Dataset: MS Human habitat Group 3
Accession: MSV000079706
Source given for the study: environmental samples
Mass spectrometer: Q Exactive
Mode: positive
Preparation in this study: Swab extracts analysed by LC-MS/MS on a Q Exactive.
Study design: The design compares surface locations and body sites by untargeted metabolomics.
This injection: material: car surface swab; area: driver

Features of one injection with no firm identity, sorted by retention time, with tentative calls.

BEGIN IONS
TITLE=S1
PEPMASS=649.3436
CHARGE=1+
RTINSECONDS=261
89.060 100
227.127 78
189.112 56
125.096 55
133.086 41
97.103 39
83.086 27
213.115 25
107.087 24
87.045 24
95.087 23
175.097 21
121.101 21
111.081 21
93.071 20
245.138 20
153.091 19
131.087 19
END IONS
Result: Best ion formula, uncertain: C31H53O14+. Another ion of the same compound would help confirm this.

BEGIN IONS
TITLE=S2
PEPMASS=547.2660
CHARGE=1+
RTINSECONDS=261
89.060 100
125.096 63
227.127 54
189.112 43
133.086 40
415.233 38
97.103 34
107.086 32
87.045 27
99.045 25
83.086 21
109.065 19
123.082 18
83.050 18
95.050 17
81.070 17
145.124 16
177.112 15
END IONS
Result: By mass alone: 133.086 C6H13O3+, 109.065 C7H9O+, 107.086 C8H11+, 99.045 C5H7O2+, 95.050 C6H7O+, 89.060 C4H9O2+, 87.045 C4H7O2+, 83.086 C6H11+, 83.050 C5H7O+, 81.070 C6H9+. Possible markers: 133.086 (polyethylene glycol unit), 89.060 (polyethylene glycol unit). Ranked ion formulas (unconfirmed): C26H44O10P+ (83% of fragment height).

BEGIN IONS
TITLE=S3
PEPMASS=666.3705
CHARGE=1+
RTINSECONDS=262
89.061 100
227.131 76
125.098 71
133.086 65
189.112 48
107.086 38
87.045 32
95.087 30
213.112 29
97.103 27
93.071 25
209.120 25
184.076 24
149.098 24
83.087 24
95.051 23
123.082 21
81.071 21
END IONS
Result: Best ion formula, uncertain: C31H56NO14+. A better scan would help confirm this.
